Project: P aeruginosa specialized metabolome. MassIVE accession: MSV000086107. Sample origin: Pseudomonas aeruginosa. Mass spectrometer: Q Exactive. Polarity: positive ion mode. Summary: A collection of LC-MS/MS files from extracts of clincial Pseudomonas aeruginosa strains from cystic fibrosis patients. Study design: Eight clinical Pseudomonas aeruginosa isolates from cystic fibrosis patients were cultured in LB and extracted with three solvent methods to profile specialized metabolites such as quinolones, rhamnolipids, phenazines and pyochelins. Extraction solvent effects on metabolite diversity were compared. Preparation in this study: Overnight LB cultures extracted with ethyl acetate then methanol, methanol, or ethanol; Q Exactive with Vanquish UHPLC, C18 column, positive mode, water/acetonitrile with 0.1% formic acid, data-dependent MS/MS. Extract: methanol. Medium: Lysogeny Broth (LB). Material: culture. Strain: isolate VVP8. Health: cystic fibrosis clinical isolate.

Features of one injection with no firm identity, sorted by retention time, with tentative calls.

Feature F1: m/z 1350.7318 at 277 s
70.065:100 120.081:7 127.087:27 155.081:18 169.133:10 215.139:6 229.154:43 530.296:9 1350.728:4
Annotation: Small ions: 169.133 C9H17N2O+, 155.081 C7H11N2O2+, 127.087 C6H11N2O+, 120.081 C8H10N+, 70.065 C4H8N+.

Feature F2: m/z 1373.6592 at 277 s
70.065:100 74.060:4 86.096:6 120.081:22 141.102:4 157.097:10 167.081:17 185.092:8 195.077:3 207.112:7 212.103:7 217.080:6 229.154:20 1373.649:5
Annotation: Small ions: 167.081 C8H11N2O2+, 157.097 C7H13N2O2+, 120.081 C8H10N+, 86.096 C5H12N+, 70.065 C4H8N+.

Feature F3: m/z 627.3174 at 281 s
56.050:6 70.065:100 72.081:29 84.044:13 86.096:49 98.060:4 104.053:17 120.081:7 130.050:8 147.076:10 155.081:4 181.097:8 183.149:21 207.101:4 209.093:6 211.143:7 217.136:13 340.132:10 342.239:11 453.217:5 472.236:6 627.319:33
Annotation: C28H47N6O8S+; most likely C28H46N6O8S as [M+H]+. No structure assigned. Class: Polypeptides. A better scan would help confirm this. Estimated probability 0.91.
Structure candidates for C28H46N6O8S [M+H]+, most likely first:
CCC(C)C(NC(=O)C(CCSC)NC(=O)C1CCCN1C(=O)C1CCC(=O)N1)C(=O)NCC(=O)NC(C(=O)O)C(C)C (in silico) 17%
none of these 83%
Fragment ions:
56.050 C3H6N+
70.065 C4H8N+
72.081 C4H10N+
84.044 C4H6NO+
86.096 C5H12N+
98.060 C5H8NO+
104.053 C4H10NS+
120.081 C8H10N+
130.050 C5H8NO3+
147.076 C5H11N2O3+
181.097 C9H13N2O2+
183.149 C10H19N2O+
209.093 C10H13N2O3+
211.143 C11H19N2O2+
217.136 C10H21N2OS+
342.239 C17H32N3O4+
453.217 C21H33N4O5S+
472.236 C23H38NO7S+
627.319 precursor
